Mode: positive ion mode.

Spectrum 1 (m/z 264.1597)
83.049		3 "C5H7O+"
84.045		4 "C4H6NO+"
85.029		2 "C4H5O2+"
109.029		2 "C6H5O2+"
110.060		2 "C6H8NO+"
111.044		6 "C6H7O2+"
126.055		7 "C6H8NO2+"
127.039		4 "C6H7O3+"
128.071		4 "C6H10NO2+"
137.024		3 "C7H5O3+"
138.055		4 "C7H8NO2+"
168.066		2 "C8H10NO3+ loss of C7H12"
169.050		3
170.082		2 "C8H12NO3+ loss of C7H10"
179.034		2
181.147		2
182.082		2 "C9H12NO3+ loss of C6H10"
196.060		2
196.097		11 "C10H14NO3+ loss of C5H8"
200.091		2
204.102		2 "C12H14NO2+ loss of C3H8O"
214.107		4
218.118		2 "C13H16NO2+ loss of C2H6O"
220.134		2 "C13H18NO2+ loss of C2H4O"
232.118		8
246.112		8
246.151		2
264.160		100 "C15H22NO3+ precursor"
Result: Best ion formula, uncertain: C15H22NO3+. Estimated probability 0.81. Observed at 1.5 min.

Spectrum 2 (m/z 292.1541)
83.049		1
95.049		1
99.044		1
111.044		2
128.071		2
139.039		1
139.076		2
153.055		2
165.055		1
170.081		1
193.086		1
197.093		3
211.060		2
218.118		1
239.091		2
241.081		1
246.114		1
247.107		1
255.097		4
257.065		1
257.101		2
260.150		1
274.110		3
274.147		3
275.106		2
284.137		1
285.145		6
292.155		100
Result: Composition C16H22NO4+; not identified further. This scan alone may not settle the call. Observed at 1.6 min.

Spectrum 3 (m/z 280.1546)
95.049		1 "C6H7O+"
99.044		1 "C5H7O2+"
111.044		2 "C6H7O2+"
120.081		1 "C8H10N+"
127.039		1 "C6H7O3+"
134.097		2 "C9H12N+"
139.039		2 "C7H7O3+"
149.024		1 "C8H5O3+"
153.055		1 "C8H9O3+"
163.087		2
164.071		1 "C9H10NO2+"
167.070		1 "C9H11O3+"
171.065		1 "C8H11O4+"
178.086		1 "C10H12NO2+"
182.118		1 "C10H16NO2+ loss of C5H6O2"
192.102		1 "C11H14NO2+ loss of C4H8O2"
203.110		1
213.076		2
220.133		2 "C13H18NO2+ loss of C2H4O2"
234.113		2 "C13H16NO3+ loss of C2H6O"
234.150		3 "C14H20NO2+ loss of CH2O2"
235.108		2
248.092		1
262.104		5
262.145		4 "C15H20NO3+ loss of H2O"
263.104		3
263.138		1
280.155		100 "C15H22NO4+ precursor"
Result: Best ion formula, uncertain: C15H22NO4+. Estimated probability 0.90. Observed at 1.6 min.

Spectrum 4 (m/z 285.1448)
105.037		20
110.060		2 "C6H8NO+"
119.086		2 "C9H11+"
123.048		14
128.071		2 "C6H10NO2+"
138.055		2 "C7H8NO2+"
166.086		2 "C9H12NO2+"
193.053		3
194.082		2 "C10H12NO3+ loss of C3H9NO2"
197.092		21 "C9H13N2O3+ loss of C4H8O2"
208.097		2 "C11H14NO3+ loss of C2H7NO2"
222.076		2 "C11H12NO4+ loss of C2H9NO"
222.113		2 "C12H16NO3+ loss of CH5NO2"
225.089		2
226.131		9 "C11H18N2O3+•"
239.104		5
240.087		2 "C11H14NO5+ loss of C2H7N"
240.123		2 "C12H18NO4+ loss of CH3NO"
241.082		11 "C10H13N2O5+ loss of C3H8"
245.114		8 "C10H17N2O5+ loss of C3H4"
250.071		2
250.108		2 "C13H16NO4+ loss of H2O + NH3"
267.098		5
267.133		7 "C13H19N2O4+ loss of H2O"
268.082		3
268.120		5
270.122		11 "C12H18N2O5+•"
285.146		100 "C13H21N2O5+ precursor"
Result: C13H21N2O5+; most likely C13H20N2O5 as [M+H]+. No structure assigned. Estimated probability 0.87. Observed at 1.6 min.
Structure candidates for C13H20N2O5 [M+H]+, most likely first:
  Palythene, CC=CNC1=C(OC)C(=NCC(=O)O)CC(O)(CO)C1 (0.22)
  not listed (0.78)

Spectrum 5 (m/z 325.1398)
110.060		4 "C6H8NO+"
124.076		6 "C7H10NO+"
140.071		6 "C7H10NO2+"
162.091		5 "C10H12NO+"
190.086		5 "C11H12NO2+"
209.116		8
237.113		7 "C13H17O4+ loss of C2H4N2O2"
246.113		5 "C14H16NO3+ loss of CH5NO3"
247.108		4 "C13H15N2O3+ loss of C2H6O3"
251.139		7 "C13H19N2O3+ loss of C2H2O3"
261.124		6 "C14H17N2O3+ loss of CH2O2 + H2O"
262.108		6 "C14H16NO4+ loss of CH5NO2"
263.103		9 "C13H15N2O4+ loss of C2H6O2"
263.139		5 "C14H19N2O3+ loss of CH2O3"
265.119		6 "C13H17N2O4+ loss of C2H4O2"
279.098		7 "C13H15N2O5+ loss of C2H6O"
279.134		10 "C14H19N2O4+ loss of CH2O2"
280.117		7
281.113		4 "C13H17N2O5+ loss of C2H4O"
289.119		12 "C15H17N2O4+ loss of 2 H2O"
290.105		6
293.114		7 "C14H17N2O5+ loss of CH4O"
307.093		14
307.129		39 "C15H19N2O5+ loss of H2O"
307.166		4
308.116		18
310.153		5
325.141		100 "C15H21N2O6+ precursor"
Result: C15H21N2O6+; most likely C15H20N2O6 as [M+H]+. No structure assigned. Estimated probability 0.82. Observed at 1.6 min.

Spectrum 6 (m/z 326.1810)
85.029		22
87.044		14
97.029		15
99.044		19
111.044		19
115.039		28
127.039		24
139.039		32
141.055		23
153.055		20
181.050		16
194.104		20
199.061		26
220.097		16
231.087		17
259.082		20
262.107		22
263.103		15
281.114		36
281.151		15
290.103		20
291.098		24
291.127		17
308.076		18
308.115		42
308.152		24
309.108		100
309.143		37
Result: Best ion formula, uncertain: C13H28NO8+. This spectrum alone may not be enough to confirm it. Observed at 1.6 min.

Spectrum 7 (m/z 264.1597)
83.049		3 "C5H7O+"
84.045		3 "C4H6NO+"
85.029		3 "C4H5O2+"
98.060		1 "C5H8NO+"
104.071		1 "C4H10NO2+"
110.060		1 "C6H8NO+"
111.044		6 "C6H7O2+"
126.055		4 "C6H8NO2+"
127.039		6 "C6H7O3+"
128.071		3 "C6H10NO2+"
138.055		8 "C7H8NO2+"
140.070		2 "C7H10NO2+"
168.066		3 "C8H10NO3+ loss of C7H12"
169.050		2
170.082		2 "C8H12NO3+ loss of C7H10"
180.138		1 "C11H18NO+ loss of C4H4O2"
181.147		2
182.081		2 "C9H12NO3+ loss of C6H10"
196.097		11 "C10H14NO3+ loss of C5H8"
200.092		2
204.101		1 "C12H14NO2+ loss of C3H8O"
214.107		3
218.118		3 "C13H16NO2+ loss of C2H6O"
220.134		2 "C13H18NO2+ loss of C2H4O"
232.118		6
246.112		8
246.152		1
264.160		100 "C15H22NO3+ precursor"
Result: Best ion formula, uncertain: C15H22NO3+. Estimated probability 0.81. Observed at 1.6 min.

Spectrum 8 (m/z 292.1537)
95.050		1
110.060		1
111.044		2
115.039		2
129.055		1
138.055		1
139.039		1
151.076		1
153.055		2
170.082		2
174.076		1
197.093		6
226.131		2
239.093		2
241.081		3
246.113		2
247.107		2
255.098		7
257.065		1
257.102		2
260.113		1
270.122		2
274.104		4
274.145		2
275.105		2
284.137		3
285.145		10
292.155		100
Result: Best ion formula, uncertain: C16H22NO4+. This scan alone may not settle the call. Observed at 1.7 min.

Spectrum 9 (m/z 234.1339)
82.066		9 "C5H8N+"
83.049		43 "C5H7O+"
84.045		10 "C4H6NO+"
86.060		11 "C4H8NO+"
97.065		20 "C6H9O+"
98.060		32 "C5H8NO+"
99.044		32 "C5H7O2+"
100.076		20 "C5H10NO+"
110.060		41 "C6H8NO+"
111.044		42 "C6H7O2+"
124.076		25 "C7H10NO+"
125.060		46 "C7H9O2+"
128.071		56 "C6H10NO2+"
140.071		51 "C7H10NO2+ loss of C3H10O3"
142.087		92 "C7H12NO2+ loss of C3H8O3"
143.071		17 "C7H11O3+ loss of C3H9NO2"
152.071		28 "C8H10NO2+ loss of C2H10O3"
155.070		13 "C8H11O3+ loss of C2H9NO2"
160.097		46 "C7H14NO3+ loss of C3H6O2"
166.086		9 "C9H12NO2+ loss of CH8O3"
170.082		39 "C8H12NO3+ loss of C2H8O2"
173.082		13 "C8H13O4+ loss of C2H7NO"
184.097		50 "C9H14NO3+ loss of CH6O2"
188.107		10
199.097		11 "C10H15O4+ loss of H2O + NH3"
202.108		100 "C9H16NO4+ loss of CH4O"
216.102		12
217.108		36 "C10H17O5+ loss of NH3"
Result: Tentatively N-(4-hydroxy-2,5-dimethoxy-6-methyloxan-3-yl)acetamide, COC1OC(C)C(OC)C(O)C1NC(C)=O or a related isomer (C10H19NO5, [M+H]+). Estimated probability 0.50. Observed at 1.7 min.

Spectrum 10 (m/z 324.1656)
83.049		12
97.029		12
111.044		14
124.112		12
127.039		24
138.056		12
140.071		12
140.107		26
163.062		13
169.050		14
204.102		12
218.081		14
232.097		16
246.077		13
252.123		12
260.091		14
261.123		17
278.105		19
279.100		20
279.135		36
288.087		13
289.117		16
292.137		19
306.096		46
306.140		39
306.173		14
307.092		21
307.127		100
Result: Fragments with one fitting formula: 140.107 C8H14NO+, 124.112 C8H14N+, 111.044 C6H7O2+, 97.029 C5H5O2+, 83.049 C5H7O+. Observed at 1.7 min.

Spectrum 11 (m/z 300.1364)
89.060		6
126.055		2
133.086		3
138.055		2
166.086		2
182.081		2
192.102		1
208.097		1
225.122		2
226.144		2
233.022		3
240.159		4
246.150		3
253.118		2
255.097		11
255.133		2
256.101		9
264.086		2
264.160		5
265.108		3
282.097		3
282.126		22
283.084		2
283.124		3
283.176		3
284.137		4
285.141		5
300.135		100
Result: Mass differences fit H2O to 282.126, HCl to 264.160. Fragments with one fitting formula: 138.055 C7H8NO2+, 126.055 C6H8NO2+, 89.060 C4H9O2+. Observed at 1.7 min.

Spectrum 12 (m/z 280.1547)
83.049		2 "C5H7O+"
99.044		1 "C5H7O2+"
111.044		2 "C6H7O2+"
125.060		2 "C7H9O2+"
126.055		2 "C6H8NO2+"
127.039		2 "C6H7O3+"
134.097		2 "C9H12N+"
139.039		3 "C7H7O3+"
146.060		1 "C9H8NO+"
149.023		2 "C8H5O3+"
150.027		2
163.087		4
164.070		3 "C9H10NO2+"
178.087		2 "C10H12NO2+"
182.118		4 "C10H16NO2+ loss of C5H6O2"
188.057		2
202.087		2 "C12H12NO2+ loss of C3H10O2"
220.098		2 "C12H14NO3+ loss of C3H8O"
220.133		2 "C13H18NO2+ loss of C2H4O2"
234.114		2
234.150		3 "C14H20NO2+ loss of CH2O2"
235.108		2
248.093		2
262.109		5
262.145		4
262.180		2
263.102		3
280.155		100 "C15H22NO4+ precursor"
Result: Best ion formula, uncertain: C15H22NO4+. Estimated probability 0.89. Observed at 1.7 min.

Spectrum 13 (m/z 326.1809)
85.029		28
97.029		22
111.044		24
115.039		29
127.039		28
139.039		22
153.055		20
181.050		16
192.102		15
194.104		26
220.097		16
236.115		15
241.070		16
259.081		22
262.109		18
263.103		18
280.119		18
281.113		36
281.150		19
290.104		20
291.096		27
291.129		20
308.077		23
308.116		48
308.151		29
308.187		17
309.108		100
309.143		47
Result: Best ion formula, uncertain: C13H28NO8+. This spectrum alone may not be enough to confirm it. Observed at 1.7 min.

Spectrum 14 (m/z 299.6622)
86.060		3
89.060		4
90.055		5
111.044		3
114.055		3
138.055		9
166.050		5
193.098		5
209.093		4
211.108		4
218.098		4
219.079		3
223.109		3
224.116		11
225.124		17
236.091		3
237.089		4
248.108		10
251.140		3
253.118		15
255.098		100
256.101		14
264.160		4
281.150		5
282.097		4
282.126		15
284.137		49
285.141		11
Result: Fragments with one fitting formula: 90.055 C3H8NO2+. Observed at 1.7 min.

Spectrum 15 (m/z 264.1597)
82.065		1 "C5H8N+"
83.049		1 "C5H7O+"
84.045		2 "C4H6NO+"
90.055		1 "C3H8NO2+"
110.060		1 "C6H8NO+"
111.044		3 "C6H7O2+"
126.055		2 "C6H8NO2+"
128.071		2 "C6H10NO2+"
138.055		1 "C7H8NO2+"
140.071		1 "C7H10NO2+"
156.066		1 "C7H10NO3+"
168.066		1 "C8H10NO3+ loss of C7H12"
169.050		1
170.082		1 "C8H12NO3+ loss of C7H10"
180.138		2 "C11H18NO+ loss of C4H4O2"
181.146		3
182.081		1 "C9H12NO3+ loss of C6H10"
196.060		1
196.097		14 "C10H14NO3+ loss of C5H8"
200.092		1
204.102		1 "C12H14NO2+ loss of C3H8O"
214.107		2
218.117		2 "C13H16NO2+ loss of C2H6O"
232.118		3
236.127		1 "C13H18NO3+ loss of C2H4"
246.112		5
246.151		1
264.160		100 "C15H22NO3+ precursor"
Result: Best ion formula, uncertain: C15H22NO3+. Estimated probability 0.81. Observed at 1.7 min.

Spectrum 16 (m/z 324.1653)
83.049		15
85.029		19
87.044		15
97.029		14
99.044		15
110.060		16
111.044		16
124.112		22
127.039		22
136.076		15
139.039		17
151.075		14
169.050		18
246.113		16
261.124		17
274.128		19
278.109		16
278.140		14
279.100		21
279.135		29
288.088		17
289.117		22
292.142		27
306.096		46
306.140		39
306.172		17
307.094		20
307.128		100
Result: Best ion formula, uncertain: C13H26NO8+. This spectrum alone may not be enough to confirm it. Observed at 1.8 min.

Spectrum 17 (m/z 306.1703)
84.045		1 "C4H6NO+"
87.044		1 "C4H7O2+"
95.049		1 "C6H7O+"
96.081		5 "C6H10N+"
111.044		1 "C6H7O2+"
126.055		2 "C6H8NO2+"
130.086		2 "C6H12NO2+"
141.055		1 "C7H9O3+"
167.070		1 "C9H11O3+"
179.070		2 "C10H11O3+"
207.065		1 "C11H11O4+ loss of C6H13N"
225.076		2
228.102		1 "C14H14NO2+ loss of C3H10O2"
228.139		1 "C15H18NO+ loss of C2H6O3"
235.097		1 "C13H15O4+ loss of C4H9N"
239.091		2
243.135		1
247.071		1
253.070		2
256.135		2
260.166		1 "C16H22NO2+ loss of CH2O2"
271.083		3
271.116		2
274.146		5
288.127		2
288.160		3 "C17H22NO3+ loss of H2O"
289.121		2
306.171		100 "C17H24NO4+ precursor"
Result: C17H24NO4+; most likely C17H23NO4 as [M+H]+. No structure assigned. Estimated probability 0.86. Observed at 1.8 min.
Structure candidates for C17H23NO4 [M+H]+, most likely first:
  COC1CC=C2CCN3CCCC4(O)COC(=O)C=C4C23C1 (0.18)
  not listed (0.82)

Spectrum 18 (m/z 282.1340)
83.050		6 "C5H7O+"
97.029		11 "C5H5O2+"
111.044		11 "C6H7O2+"
127.039		11 "C6H7O3+"
149.097		8 "C10H13O+"
151.076		6 "C9H11O2+"
169.050		6 "C8H9O4+"
176.107		4 "C11H14NO+"
178.086		13 "C10H12NO2+"
183.029		5 "C8H7O5+ loss of C6H13N"
191.106		5 "C12H15O2+ loss of C2H5NO3"
194.117		8 "C11H16NO2+ loss of C3H4O3"
197.045		16 "C9H9O5+ loss of C5H11N"
215.055		13
218.082		4 "C12H12NO3+ loss of C2H8O2"
218.117		4 "C13H16NO2+ loss of CH2O2 + H2O"
222.112		6 "C12H16NO3+ loss of C2H4O2"
224.092		11 "C11H14NO4+ loss of C3H6O"
229.070		4
236.092		5 "C12H14NO4+ loss of C2H6O"
236.128		26 "C13H18NO3+ loss of CH2O2"
237.124		8
240.123		4 "C12H18NO4+ loss of C2H2O"
246.133		9
264.088		9
264.124		10 "C14H18NO4+ loss of H2O"
265.119		14
282.134		100 "C14H20NO5+ precursor"
Result: Tentatively CC(=O)CC(C)NC(Cc1ccc(O)c(O)c1)C(=O)O or a related isomer (C14H19NO5, [M+H]+). Estimated probability 0.69. Observed at 1.8 min.

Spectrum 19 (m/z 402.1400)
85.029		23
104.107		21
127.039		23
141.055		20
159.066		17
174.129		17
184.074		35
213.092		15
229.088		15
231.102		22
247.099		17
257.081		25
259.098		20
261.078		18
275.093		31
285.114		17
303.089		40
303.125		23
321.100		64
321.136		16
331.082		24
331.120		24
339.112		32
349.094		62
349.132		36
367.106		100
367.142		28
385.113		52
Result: Mass differences fit NH3 to 385.113. Fragments with one fitting formula: 127.039 C6H7O3+, 104.107 C5H14NO+, 85.029 C4H5O2+. Observed at 1.9 min.

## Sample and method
Source given for the study: Ocean Environmental Samples
Instrument: Q Exactive
Run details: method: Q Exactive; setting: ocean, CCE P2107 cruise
Data set: 220420 CCEP2107JA EnvMetabOrbi
MassIVE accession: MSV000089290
